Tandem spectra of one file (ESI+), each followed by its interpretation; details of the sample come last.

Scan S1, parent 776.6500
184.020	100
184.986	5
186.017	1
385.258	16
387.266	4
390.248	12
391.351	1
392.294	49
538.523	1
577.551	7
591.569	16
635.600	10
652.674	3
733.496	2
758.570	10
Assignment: Tentative composition C44H91NO7P+. A better scan would help confirm this. Elutes at 3588 s.

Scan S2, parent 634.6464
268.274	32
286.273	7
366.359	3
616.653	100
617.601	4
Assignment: The ion is C42H84NO2+. A better scan would help confirm this. Much of the strong signal is not assigned to this ion. Elutes at 3592 s.

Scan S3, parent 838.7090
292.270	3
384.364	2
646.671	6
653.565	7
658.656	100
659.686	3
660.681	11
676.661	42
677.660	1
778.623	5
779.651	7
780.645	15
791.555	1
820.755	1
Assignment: Tentative composition C50H96NO8+. Likely class: Sphingolipids. Estimated probability 0.83. Elutes at 3593 s.
Peak assignments: 676.661 C44H86NO3+ (loss of C6H10O5) | 653.565 C40H77O6+ (loss of C10H19NO2)

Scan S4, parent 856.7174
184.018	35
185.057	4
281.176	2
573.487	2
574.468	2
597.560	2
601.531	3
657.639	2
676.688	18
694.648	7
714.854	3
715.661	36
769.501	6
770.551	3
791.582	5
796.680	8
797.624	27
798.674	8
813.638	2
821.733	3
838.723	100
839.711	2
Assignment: Tentative composition C50H98NO9+. A better scan would help confirm this. Much of the strong signal is not assigned to this ion. Elutes at 3594 s.

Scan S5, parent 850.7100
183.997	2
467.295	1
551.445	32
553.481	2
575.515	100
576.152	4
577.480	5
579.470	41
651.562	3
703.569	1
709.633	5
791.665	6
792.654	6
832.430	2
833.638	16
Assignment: Tentative composition C51H96NO8+. A better scan would help confirm this. Estimated probability 0.85. Elutes at 3597 s.
Peak assignments: 791.665 C49H91O7+ (loss of C2H5NO) | 709.633 C44H85O6+ (loss of C7H11NO2) | 577.480 C36H65O5+ | 551.445 C30H63O8+

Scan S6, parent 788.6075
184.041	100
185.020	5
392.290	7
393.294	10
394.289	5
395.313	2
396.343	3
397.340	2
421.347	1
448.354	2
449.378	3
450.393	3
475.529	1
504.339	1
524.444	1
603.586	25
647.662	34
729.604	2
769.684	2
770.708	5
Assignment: Tentative composition C44H87NO8P+. Likely class: Glycerophospholipids. Estimated probability 0.71. Elutes at 3599 s.
Peak assignments: 603.586 C37H80O3P+ (loss of C7H7NO5) | 185.020 C4H10O6P+ | 184.041 C11H6NO2+

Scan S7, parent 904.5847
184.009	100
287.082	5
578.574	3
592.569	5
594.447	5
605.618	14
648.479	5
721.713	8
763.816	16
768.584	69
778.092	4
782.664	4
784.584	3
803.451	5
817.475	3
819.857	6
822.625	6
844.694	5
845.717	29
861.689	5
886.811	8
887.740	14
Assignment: Tentative composition C47H87NO13P+. Estimated probability 0.57. Elutes at 3603 s.
Peak assignments: 594.447 C31H65NO7P+ | 184.009 C3H6NO8+

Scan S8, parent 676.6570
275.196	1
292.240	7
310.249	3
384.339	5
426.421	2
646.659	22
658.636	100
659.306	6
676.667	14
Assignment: The ion is C44H86NO3+. A better scan would help confirm this. Much of the strong signal is not assigned to this ion. Elutes at 3606 s.

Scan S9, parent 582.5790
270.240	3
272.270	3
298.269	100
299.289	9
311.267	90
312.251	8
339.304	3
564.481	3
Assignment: A weak lead: Cer 37:0;O2, C37H75NO3, [M+H]+. A better scan would help confirm this. Estimated probability 0.58. Elutes at 3608 s.
Peak assignments: 298.269 C18H36NO2+

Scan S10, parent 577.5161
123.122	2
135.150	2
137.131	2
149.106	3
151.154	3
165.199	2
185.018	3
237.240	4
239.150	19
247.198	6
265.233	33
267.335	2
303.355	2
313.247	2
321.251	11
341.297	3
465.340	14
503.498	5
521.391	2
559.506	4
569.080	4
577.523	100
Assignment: The ion is C37H69O4+. A better scan would help confirm this. Elutes at 3610 s.

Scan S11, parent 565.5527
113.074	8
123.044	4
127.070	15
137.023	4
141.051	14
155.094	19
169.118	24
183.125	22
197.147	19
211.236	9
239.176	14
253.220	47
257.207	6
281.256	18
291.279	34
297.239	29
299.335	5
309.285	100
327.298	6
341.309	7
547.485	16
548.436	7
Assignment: Tentative composition C37H73O3+. This ion alone may not settle the call. Much of the strong signal is not assigned to this ion. Elutes at 3611 s.

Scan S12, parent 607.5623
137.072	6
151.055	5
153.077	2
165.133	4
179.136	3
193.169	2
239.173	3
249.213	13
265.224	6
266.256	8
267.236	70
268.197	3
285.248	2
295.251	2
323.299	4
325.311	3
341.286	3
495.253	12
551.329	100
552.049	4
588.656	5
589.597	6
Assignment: The ion is C39H75O4+. A better scan would help confirm this. Elutes at 3617 s.

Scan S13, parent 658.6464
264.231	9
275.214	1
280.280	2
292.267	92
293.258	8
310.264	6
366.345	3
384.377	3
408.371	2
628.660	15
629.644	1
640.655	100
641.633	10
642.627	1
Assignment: The ion is C44H84NO2+. A better scan would help confirm this. Much of the strong signal is not assigned to this ion. Elutes at 3619 s.

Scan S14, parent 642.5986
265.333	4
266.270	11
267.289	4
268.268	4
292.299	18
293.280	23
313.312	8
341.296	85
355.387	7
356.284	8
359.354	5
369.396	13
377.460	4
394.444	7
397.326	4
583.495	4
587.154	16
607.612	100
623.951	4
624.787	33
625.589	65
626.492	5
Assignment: Tentative composition C39H80NO5+. A better scan would help confirm this. Elutes at 3622 s.

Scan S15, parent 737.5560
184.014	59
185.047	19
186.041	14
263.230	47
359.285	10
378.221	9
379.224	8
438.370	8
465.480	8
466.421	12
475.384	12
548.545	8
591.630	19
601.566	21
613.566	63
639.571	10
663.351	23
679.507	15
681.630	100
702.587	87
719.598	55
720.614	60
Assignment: Tentative composition C42H78N2O6P+. A better scan would help confirm this. Elutes at 3629 s.

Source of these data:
Source: Homo sapiens
Instrument: LTQ Orbitrap Velos
Preparation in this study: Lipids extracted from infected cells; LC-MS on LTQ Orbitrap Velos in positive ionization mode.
Time: 12 h post-infection
Treatment: mock infection
Method: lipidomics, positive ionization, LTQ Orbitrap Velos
Material: cells
Strain: 2B4
Dose: MOI 5
Project: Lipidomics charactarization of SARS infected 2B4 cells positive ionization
